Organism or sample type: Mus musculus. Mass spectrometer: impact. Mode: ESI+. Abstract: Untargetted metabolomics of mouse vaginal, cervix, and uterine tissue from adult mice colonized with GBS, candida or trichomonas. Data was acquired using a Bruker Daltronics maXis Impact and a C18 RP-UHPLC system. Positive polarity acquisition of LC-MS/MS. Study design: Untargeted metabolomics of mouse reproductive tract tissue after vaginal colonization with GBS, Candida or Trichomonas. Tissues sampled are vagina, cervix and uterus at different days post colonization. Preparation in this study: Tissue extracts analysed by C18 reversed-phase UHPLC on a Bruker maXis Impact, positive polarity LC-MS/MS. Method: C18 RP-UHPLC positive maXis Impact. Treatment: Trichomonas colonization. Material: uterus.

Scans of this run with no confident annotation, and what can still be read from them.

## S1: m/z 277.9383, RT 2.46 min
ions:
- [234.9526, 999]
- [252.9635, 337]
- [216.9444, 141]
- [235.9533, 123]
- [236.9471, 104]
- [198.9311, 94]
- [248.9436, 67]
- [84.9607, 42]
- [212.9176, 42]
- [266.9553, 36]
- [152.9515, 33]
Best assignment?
Ion formula probably C10H3Cl2NNaO3+. Much of the strong signal is not assigned to this ion.

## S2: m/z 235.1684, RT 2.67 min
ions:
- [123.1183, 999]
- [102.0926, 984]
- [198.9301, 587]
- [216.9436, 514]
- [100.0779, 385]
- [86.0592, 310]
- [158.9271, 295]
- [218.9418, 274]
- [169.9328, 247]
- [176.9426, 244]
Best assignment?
By mass alone: 123.1183 C9H15+, 102.0926 C5H12NO+. No formula scored well. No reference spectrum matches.

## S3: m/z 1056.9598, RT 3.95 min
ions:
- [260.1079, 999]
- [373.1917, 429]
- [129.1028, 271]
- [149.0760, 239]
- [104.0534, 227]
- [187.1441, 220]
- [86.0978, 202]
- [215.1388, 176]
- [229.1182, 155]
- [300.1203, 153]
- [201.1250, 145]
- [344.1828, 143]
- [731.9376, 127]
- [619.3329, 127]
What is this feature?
By mass alone: 86.0978 C5H12N+. Possible markers: 86.0978 (leucine or isoleucine immonium). No formula scored well. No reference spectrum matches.

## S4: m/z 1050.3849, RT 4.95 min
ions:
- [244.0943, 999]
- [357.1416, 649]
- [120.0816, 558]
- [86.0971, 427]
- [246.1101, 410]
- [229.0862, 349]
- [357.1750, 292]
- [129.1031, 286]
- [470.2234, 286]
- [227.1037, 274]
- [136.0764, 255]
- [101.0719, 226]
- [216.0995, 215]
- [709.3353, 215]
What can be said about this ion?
By mass alone: 120.0816 C8H10N+, 101.0719 C4H9N2O+, 86.0971 C5H12N+. Possible markers: 120.0816 (phenylalanine immonium), 86.0971 (leucine or isoleucine immonium). No formula scored well. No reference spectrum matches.

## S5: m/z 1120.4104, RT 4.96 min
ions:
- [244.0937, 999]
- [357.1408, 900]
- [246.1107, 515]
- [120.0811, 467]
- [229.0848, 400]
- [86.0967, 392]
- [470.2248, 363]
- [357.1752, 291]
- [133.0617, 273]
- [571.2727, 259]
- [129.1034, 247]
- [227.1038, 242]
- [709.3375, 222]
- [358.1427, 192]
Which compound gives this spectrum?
By mass alone: 120.0811 C8H10N+, 86.0967 C5H12N+. Possible markers: 120.0811 (phenylalanine immonium), 86.0967 (leucine or isoleucine immonium). No formula scored well. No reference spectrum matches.
